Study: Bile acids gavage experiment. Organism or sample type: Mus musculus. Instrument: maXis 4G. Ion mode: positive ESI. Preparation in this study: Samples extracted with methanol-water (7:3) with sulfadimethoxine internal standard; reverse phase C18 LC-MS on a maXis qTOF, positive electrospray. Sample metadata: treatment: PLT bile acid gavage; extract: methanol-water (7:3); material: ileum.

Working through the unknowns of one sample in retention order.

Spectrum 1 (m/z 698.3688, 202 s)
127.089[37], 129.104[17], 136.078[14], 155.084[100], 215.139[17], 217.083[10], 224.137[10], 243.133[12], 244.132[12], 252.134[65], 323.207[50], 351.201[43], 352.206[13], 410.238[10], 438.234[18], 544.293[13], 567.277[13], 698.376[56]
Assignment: Ion C31H52N7O11+, likely [M+H]+ of C31H51N7O11; structure open. (p = 0.71).
Fragment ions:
  224.137 C6H18N5O4+
  243.133 C9H17N5O3+•
  244.132 C11H14N7+
  567.277 C25H39N6O9+ (loss of C6H13NO2)
  698.376 precursor

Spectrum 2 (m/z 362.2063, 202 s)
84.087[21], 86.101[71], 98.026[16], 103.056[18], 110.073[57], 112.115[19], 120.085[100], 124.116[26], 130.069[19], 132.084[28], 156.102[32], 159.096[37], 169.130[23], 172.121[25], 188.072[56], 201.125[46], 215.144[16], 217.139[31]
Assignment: Best ion formula, uncertain: C19H28N3O4+. Much of the strong signal is not assigned to this ion.

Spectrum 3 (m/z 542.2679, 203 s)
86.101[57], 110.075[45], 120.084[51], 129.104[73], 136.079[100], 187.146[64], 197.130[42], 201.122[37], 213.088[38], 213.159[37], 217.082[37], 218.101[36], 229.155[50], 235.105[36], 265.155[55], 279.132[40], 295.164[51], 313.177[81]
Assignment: Ion C25H40N3O10+, likely [M+H]+ of C25H39N3O10; structure open. A better scan would help confirm this. (p = 0.88).
Fragment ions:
  187.146 C9H19N2O2+
  197.130 C10H17N2O2+
  213.088 C9H13N2O4+
  217.082 C8H13N2O5+
  229.155 C11H21N2O3+
  265.155 C14H21N2O3+
  313.177 C15H25N2O5+
Ranked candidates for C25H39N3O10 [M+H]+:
  CC(C)CC(NC(=O)C(NCC(=O)C(O)C(O)C(O)CO)C(C)O)C(=O)NC(Cc1ccccc1)C(=O)O (in silico) 15%
  not listed 85%

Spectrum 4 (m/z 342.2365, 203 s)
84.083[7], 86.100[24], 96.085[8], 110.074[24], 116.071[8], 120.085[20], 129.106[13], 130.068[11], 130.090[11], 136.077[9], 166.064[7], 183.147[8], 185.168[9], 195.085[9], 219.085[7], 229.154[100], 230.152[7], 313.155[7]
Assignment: Ion C17H32N3O4+, likely [M+H]+ of C17H31N3O4; structure open. Much of the strong signal is not assigned to this ion.

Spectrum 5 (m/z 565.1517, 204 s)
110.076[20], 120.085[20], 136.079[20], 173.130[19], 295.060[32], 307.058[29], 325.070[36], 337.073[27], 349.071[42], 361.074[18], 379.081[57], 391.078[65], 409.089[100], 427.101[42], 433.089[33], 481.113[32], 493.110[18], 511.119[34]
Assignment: Composition C26H29O14+; not identified further. Much of the strong signal is not assigned to this ion.

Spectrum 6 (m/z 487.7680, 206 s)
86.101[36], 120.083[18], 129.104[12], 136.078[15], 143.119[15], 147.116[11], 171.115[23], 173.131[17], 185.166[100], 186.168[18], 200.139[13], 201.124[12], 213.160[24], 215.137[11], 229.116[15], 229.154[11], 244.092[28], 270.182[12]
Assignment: Small ions: 143.119 C7H15N2O+.

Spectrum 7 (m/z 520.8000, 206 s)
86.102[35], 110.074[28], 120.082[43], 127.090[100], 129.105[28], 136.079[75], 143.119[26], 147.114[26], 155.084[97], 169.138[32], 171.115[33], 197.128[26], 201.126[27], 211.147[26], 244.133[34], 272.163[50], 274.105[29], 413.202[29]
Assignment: Small ions: 143.119 C7H15N2O+.

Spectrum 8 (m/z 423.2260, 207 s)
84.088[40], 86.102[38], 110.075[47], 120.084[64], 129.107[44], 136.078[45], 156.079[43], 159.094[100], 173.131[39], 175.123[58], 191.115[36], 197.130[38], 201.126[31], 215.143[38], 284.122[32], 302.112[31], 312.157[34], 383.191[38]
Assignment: Not annotated.

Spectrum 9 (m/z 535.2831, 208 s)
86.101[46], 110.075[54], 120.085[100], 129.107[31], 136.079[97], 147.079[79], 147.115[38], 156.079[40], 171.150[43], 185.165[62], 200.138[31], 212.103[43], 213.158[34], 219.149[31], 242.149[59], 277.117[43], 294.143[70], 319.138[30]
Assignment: Ion C25H39N6O7+, likely [M+H]+ of C25H38N6O7; structure open. A better scan would help confirm this. (p = 0.70).
Fragment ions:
  147.079 C8H9N3+•
  171.150 C9H19N2O+
  185.165 C10H21N2O+
  212.103 C7H12N6O2+•
  219.149 C13H19N2O+
  242.149 C9H18N6O2+•
  319.138 C10H19N6O6+

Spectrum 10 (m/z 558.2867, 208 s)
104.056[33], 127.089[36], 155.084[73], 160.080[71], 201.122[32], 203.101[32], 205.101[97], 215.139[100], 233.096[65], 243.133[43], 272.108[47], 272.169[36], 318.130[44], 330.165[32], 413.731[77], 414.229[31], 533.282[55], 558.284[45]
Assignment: Unassigned.

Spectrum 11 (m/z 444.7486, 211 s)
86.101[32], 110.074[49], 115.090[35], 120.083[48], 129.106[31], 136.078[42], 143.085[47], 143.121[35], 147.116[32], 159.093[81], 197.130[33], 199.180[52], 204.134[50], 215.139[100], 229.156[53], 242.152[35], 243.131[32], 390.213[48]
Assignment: No annotation.

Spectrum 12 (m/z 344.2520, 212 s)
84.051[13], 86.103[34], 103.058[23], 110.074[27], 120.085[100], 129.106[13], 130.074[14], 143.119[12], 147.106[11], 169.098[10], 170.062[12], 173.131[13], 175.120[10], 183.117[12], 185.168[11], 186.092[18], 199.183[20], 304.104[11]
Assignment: Best ion formula, uncertain: C17H34N3O4+. A better scan would help confirm this. Much of the strong signal is not assigned to this ion.

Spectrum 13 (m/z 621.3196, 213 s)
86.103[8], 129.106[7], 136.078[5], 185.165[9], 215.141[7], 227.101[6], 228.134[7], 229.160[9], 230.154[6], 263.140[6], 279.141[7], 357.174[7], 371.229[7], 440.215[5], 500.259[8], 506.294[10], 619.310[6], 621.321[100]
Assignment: Ion C27H46N6NaO9+, likely [M+Na]+ of C27H46N6O9; structure open. This ion alone may not settle the call. (p = 0.92).
Fragment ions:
  185.165 C10H21N2O+
  227.101 C8H16N2NaO4+
  228.134 C8H19N3NaO3+
  229.160 C16H21O+
  263.140 C14H19N2O3+
  357.174 C10H25N6O8+
  500.259 C21H39N3NaO9+ (loss of C6H7N3)
  621.321 precursor

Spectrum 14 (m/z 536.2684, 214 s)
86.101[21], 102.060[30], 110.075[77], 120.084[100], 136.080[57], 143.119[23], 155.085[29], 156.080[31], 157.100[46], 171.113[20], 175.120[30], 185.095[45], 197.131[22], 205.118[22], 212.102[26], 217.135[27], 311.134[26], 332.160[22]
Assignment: Ion C25H38N5O8+, likely [M+H]+ of C25H37N5O8; structure open. A better scan would help confirm this. (p = 0.87).
Fragment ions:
  143.119 C7H15N2O+
  171.113 C8H15N2O2+
  175.120 C6H15N4O2+
  185.095 C11H11N3+•
  217.135 C13H17N2O+

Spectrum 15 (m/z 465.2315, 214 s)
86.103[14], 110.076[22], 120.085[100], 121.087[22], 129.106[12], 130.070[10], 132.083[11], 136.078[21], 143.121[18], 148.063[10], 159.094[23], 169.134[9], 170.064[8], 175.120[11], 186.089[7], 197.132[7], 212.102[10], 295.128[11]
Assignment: Composition C22H33N4O7+; not identified further. A better scan would help confirm this. Much of the strong signal is not assigned to this ion.

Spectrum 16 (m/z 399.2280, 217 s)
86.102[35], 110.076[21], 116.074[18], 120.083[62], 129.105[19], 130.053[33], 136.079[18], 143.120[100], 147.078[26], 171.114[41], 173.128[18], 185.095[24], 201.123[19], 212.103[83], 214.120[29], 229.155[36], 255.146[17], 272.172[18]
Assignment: No annotation.

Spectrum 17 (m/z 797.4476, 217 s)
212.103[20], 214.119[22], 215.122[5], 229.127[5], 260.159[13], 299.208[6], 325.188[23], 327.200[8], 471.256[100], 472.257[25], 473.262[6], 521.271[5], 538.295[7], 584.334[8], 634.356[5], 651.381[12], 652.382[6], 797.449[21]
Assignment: Ion C35H61N10O11+, likely [M+H]+ of C35H60N10O11; structure open. (p = 0.70).
Fragment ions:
  214.119 C9H16N3O3+
  538.295 C19H40N9O9+
  651.381 C25H51N10O10+ (loss of C10H10O)
  797.449 precursor

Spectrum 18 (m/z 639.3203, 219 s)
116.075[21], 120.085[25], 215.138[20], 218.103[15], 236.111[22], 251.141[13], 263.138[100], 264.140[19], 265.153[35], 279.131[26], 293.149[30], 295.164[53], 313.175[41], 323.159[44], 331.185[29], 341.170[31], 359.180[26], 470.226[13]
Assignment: Best ion formula, uncertain: C30H47N4O11+. (p = 0.64).
Fragment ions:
  218.103 C9H16NO5+
  251.141 C13H19N2O3+
  279.131 C9H19N4O6+
  331.185 C10H27N4O8+
Ranked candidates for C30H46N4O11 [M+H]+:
  CC(C)CC(NC(=O)C(NCC(=O)C(O)C(O)C(O)CO)C(C)O)C(=O)NC(Cc1ccccc1)C(=O)N1CCCC1C(=O)O (in silico) 14%
  not listed 86%

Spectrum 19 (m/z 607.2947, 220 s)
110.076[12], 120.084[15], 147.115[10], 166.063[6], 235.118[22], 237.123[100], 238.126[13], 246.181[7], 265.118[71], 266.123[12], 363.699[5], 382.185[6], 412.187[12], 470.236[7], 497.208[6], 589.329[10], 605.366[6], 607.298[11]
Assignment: Best ion formula, uncertain: C29H43N4O10+. This ion alone may not settle the call. (p = 0.55).
Fragment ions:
  235.118 C10H19O6+
  237.123 C12H17N2O3+
  246.181 C11H24N3O3+
  607.298 precursor

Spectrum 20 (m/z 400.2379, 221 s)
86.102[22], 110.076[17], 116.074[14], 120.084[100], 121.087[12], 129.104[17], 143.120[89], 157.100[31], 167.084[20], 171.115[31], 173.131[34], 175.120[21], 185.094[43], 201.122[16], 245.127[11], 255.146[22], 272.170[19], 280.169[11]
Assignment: No annotation.

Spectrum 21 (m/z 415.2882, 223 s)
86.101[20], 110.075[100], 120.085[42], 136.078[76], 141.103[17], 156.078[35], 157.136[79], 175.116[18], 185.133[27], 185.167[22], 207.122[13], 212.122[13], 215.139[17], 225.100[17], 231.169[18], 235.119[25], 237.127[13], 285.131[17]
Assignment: Small ions: 141.103 C7H13N2O+.

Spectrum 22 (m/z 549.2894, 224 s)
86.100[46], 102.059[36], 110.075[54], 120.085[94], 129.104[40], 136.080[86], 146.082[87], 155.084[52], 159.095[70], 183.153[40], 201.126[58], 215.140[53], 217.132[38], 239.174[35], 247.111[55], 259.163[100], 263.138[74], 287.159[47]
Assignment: Small ions: 146.082 C6H12NO3+.

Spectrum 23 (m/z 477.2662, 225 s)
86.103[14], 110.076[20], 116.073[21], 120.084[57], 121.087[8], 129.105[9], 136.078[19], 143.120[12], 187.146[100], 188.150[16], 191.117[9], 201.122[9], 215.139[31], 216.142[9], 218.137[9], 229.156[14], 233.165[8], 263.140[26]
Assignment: Ion C24H37N4O6+, likely [M+H]+ of C24H36N4O6; structure open.

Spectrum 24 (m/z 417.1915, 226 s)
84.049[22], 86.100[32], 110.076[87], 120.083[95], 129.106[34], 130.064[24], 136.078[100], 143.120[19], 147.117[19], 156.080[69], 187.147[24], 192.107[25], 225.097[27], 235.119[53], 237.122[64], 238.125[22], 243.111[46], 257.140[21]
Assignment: Small ions: 147.117 C11H15+.

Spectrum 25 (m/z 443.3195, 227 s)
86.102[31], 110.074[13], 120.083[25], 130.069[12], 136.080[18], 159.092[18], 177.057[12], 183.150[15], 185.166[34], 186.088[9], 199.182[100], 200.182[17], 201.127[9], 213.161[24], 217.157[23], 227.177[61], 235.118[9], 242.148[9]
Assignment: Best ion formula, uncertain: C22H43N4O5+. (p = 0.53).
Fragment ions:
  159.092 C10H11N2+
  183.150 C10H19N2O+
  185.166 C10H21N2O+
  186.088 C7H12N3O3+
  199.182 C11H23N2O+
  213.161 C11H21N2O2+
  217.157 C10H21N2O3+
  227.177 C12H23N2O2+
Ranked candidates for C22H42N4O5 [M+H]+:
  CCC(C)C(N)C(=O)NC(C(=O)NC(C(=O)NC(C(=O)O)C(C)C)C(C)C)C(C)CC 16%
  CC(C)CC(NC(=O)C(NC(=O)C(CC(C)C)NC(=O)C(N)C(C)C)C(C)C)C(=O)O 4%
  not listed 80%
